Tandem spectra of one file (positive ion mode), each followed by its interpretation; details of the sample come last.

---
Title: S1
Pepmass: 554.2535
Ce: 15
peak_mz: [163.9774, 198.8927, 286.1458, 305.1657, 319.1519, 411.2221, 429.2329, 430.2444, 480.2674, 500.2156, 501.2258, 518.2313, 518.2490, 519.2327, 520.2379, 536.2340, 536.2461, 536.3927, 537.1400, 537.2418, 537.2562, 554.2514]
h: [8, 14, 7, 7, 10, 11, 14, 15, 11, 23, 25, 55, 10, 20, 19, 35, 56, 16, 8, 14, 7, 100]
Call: Ion C26H45KNO7S+, likely [M+K]+ of C26H45NO7S; structure open. Another ion of the same compound would help confirm this. Elutes at 2.6 min.
Fragment ions: 554.2514: C26H45KNO7S+ precursor | 537.2562: C26H44KNO6S+• | 536.2461: C26H43KNO6S+ | 518.2490: C26H41KNO7+ | 518.2313: C26H41KNO5S+ | 501.2258: C23H42KO7S+ | 430.2444: C25H36NO3S+ | 429.2329: C22H37O6S+ | 411.2221: C22H35O5S+ | 163.9774: C2H7KNO3S+

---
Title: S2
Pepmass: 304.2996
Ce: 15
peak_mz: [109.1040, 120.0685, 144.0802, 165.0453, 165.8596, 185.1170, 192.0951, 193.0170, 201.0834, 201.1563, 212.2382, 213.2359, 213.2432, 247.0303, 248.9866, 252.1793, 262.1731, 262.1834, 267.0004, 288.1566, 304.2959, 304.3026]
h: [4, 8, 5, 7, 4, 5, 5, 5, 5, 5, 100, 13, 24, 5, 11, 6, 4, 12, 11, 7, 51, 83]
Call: [M]+ of C21H38N; a weak lead is Benzododecinium, CCCCCCCCCCCC[N+](C)(C)Cc1ccccc1 or something close to it. Elutes at 2.7 min.
Fragment ions: 304.3026: C21H38N+ precursor | 212.2382: C14H30N+
Candidates for C21H38N [M]+, with the chance of each: Benzododecinium, CCCCCCCCCCCC[N+](C)(C)Cc1ccccc1 0.57 | none of these 0.43

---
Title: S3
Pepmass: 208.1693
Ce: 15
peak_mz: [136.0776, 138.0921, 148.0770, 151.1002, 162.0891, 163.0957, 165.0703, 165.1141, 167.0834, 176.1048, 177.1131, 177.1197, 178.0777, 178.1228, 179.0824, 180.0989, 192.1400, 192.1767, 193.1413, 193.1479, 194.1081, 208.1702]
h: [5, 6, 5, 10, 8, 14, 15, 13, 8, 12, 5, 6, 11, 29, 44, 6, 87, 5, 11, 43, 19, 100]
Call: Tentative composition C13H22NO+. This scan alone may not settle the call. Elutes at 2.9 min.

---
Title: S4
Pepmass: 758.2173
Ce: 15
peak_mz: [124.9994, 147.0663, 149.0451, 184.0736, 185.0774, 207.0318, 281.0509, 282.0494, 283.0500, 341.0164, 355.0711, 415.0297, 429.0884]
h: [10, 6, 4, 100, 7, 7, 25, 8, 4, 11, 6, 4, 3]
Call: Reads as siloxane background ion. This scan alone may not settle the call. The spectrum may be mixed. Elutes at 2.9 min.

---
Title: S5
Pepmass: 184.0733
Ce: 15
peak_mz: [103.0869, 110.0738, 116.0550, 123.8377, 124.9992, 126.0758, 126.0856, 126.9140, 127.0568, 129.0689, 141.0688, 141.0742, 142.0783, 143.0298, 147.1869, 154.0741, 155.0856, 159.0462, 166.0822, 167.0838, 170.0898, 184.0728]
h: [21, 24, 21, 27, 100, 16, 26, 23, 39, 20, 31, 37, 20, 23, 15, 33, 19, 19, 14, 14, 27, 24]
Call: Tentative composition C5H15NO4P+. This scan alone may not settle the call. Much of the strong signal is not assigned to this ion. Elutes at 3.0 min.

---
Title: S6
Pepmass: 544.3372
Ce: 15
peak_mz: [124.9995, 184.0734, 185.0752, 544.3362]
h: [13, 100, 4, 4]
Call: Likely the lipid LPC 20:4 (C28H50NO7P, [M+H]+). Elutes at 3.2 min.
Fragment ions: 544.3362: C28H51NO7P+ precursor | 184.0734: C5H15NO4P+ | 124.9995: C2H6O4P+

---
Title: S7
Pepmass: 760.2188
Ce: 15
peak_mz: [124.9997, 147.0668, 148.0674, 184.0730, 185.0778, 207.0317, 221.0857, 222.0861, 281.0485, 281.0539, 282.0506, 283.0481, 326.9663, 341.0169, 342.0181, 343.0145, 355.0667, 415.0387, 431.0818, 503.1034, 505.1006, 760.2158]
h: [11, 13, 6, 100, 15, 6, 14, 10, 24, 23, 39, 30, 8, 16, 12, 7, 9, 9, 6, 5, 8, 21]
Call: Reads as siloxane background ion. This scan alone may not settle the call. The spectrum may be mixed. Elutes at 3.2 min.

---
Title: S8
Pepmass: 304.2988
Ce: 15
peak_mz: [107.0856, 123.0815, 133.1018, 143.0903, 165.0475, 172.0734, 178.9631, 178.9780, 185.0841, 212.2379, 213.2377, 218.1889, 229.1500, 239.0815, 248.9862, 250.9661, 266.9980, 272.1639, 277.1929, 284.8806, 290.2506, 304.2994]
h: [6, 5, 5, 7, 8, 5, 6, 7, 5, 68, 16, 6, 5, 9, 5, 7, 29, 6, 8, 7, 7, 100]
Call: [M]+ of C21H38N; a weak lead is Benzododecinium, CCCCCCCCCCCC[N+](C)(C)Cc1ccccc1 or something close to it. Elutes at 3.2 min.

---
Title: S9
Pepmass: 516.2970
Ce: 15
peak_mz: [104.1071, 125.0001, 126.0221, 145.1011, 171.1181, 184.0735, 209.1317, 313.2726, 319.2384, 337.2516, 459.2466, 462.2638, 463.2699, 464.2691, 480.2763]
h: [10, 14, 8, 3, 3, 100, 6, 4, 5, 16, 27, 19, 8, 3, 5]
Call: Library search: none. No confident formula. Low-mass fragments fit 104.1071 C5H14NO+. Elutes at 3.4 min.

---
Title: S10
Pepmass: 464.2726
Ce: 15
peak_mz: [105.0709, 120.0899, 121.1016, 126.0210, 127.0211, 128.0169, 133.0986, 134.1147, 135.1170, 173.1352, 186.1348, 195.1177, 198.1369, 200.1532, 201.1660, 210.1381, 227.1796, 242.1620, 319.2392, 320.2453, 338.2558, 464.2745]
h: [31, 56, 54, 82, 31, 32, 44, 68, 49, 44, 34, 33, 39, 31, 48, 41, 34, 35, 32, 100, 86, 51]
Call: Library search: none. No confident formula. Low-mass fragments fit 135.1170 C10H15+, 121.1016 C9H13+, 105.0709 C8H9+. Elutes at 3.5 min.

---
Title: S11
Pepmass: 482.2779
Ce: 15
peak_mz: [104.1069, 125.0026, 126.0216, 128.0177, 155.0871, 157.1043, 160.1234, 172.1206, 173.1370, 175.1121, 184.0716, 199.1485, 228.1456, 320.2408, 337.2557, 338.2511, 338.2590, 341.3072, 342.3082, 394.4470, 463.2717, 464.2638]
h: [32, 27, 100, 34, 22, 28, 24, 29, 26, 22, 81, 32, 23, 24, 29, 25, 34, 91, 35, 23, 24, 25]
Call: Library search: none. No confident formula. Low-mass fragments fit 104.1069 C5H14NO+. Possible markers: 104.1069 (choline). Elutes at 3.5 min.

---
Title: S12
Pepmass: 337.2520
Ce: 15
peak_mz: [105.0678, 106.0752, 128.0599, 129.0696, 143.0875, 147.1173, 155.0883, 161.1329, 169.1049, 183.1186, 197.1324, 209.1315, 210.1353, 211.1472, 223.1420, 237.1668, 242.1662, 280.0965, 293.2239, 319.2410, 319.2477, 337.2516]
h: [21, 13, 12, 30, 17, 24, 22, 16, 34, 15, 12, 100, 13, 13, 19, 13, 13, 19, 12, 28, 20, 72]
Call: Tentative composition C24H33O+. Elutes at 3.5 min.

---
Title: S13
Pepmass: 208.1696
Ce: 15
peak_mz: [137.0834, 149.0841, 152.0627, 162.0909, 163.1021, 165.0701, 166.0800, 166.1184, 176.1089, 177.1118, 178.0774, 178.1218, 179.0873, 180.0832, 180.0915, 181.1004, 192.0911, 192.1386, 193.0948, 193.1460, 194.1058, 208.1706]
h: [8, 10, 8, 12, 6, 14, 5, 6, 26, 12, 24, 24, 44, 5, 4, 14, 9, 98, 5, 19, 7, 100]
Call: Ion C13H22NO+, likely [M+H]+ of C13H21NO; structure open. Elutes at 3.5 min.

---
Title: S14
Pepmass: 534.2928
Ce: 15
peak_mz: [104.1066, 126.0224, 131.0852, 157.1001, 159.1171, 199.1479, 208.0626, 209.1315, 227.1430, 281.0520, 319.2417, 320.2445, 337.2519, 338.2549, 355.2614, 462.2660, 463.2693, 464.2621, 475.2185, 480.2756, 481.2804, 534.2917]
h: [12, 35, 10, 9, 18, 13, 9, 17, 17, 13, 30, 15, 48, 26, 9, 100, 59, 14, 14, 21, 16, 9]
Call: The ion is C24H50KNO7P+. Another ion of the same compound would help confirm this. Elutes at 3.6 min.

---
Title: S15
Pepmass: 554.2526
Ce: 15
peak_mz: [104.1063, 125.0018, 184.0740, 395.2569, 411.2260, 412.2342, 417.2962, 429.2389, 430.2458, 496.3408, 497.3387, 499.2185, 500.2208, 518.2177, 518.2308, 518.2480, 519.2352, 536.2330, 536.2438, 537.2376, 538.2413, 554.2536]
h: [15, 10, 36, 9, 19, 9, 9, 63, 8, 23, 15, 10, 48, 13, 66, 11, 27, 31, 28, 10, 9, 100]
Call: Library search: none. No confident formula. Losses from the precursor: H2O to 536.2438, 3 H2O to 500.2208. Low-mass fragments fit 104.1063 C5H14NO+. Possible markers: 104.1063 (choline). Elutes at 3.7 min.

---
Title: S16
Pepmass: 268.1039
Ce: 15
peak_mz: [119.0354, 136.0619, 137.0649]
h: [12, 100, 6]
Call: Tentatively Adenosine, Nc1ncnc2c1ncn2C1OC(CO)C(O)C1O (C10H13N5O4, [M+H]+). Elutes at 3.7 min.
Fragment ions: 136.0619: C5H6N5+ | 119.0354: C5H3N4+
Candidates for C10H13N5O4 [M+H]+, with the chance of each: Adenosine, Nc1ncnc2c1ncn2C1OC(CO)C(O)C1O 0.56 | none of these 0.44

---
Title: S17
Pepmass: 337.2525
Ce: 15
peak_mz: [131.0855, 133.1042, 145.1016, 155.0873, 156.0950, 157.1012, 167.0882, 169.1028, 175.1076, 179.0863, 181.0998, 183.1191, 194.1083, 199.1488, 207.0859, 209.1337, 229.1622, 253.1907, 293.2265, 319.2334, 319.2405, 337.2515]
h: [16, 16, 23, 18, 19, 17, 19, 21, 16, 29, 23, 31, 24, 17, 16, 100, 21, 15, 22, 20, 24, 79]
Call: Tentative composition C24H33O+. The call may need more than this one scan. Elutes at 4.1 min.

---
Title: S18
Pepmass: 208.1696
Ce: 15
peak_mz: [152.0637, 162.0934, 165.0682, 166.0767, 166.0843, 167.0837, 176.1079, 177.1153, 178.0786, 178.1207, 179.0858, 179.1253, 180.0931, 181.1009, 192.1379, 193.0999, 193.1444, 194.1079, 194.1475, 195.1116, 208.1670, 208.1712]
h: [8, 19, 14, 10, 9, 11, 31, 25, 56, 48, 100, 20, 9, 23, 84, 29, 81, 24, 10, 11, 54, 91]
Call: Ion C13H22NO+, likely [M+H]+ of C13H21NO; structure open. Much of the strong signal is not assigned to this ion. Elutes at 4.1 min.

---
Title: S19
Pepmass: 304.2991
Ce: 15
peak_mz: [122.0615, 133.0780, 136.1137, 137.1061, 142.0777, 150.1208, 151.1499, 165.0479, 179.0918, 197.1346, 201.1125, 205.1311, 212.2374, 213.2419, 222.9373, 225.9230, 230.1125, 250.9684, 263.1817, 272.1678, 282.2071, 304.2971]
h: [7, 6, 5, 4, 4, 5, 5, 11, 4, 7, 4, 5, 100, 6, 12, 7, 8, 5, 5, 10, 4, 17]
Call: [M]+ of C21H38N; a weak lead is Benzododecinium, CCCCCCCCCCCC[N+](C)(C)Cc1ccccc1 or something close to it. Elutes at 4.3 min.
Fragment ions: 304.2971: C21H38N+ precursor | 212.2374: C14H30N+
Candidates for C21H38N [M]+, with the chance of each: Benzododecinium, CCCCCCCCCCCC[N+](C)(C)Cc1ccccc1 0.57 | none of these 0.43

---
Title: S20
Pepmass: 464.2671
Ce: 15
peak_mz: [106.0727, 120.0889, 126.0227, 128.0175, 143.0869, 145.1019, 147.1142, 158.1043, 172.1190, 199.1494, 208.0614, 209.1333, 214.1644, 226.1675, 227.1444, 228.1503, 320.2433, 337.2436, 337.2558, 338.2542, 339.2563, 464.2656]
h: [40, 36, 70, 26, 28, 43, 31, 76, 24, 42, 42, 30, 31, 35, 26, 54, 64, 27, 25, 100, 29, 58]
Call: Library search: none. No confident formula. Low-mass fragments fit 145.1019 C11H13+, 143.0869 C11H11+. Elutes at 4.3 min.

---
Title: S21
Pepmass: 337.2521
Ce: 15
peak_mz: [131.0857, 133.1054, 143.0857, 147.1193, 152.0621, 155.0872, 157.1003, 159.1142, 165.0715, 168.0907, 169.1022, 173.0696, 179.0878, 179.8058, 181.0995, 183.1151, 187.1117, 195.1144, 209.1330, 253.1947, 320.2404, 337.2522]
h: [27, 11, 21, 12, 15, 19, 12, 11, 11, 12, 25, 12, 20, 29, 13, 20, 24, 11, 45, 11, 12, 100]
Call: Tentative composition C24H33O+. This scan alone may not settle the call. Elutes at 4.5 min.

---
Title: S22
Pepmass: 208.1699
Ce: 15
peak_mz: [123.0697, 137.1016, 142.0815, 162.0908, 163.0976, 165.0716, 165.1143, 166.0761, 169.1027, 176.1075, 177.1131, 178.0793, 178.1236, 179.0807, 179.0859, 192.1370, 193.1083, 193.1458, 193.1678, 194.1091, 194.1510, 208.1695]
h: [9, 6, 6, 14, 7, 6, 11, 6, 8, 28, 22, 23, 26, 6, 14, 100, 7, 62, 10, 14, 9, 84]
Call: Tentative composition C13H22NO+. This scan alone may not settle the call. Elutes at 4.8 min.

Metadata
Mass spectrometer: Waters SYNAPT G2-S
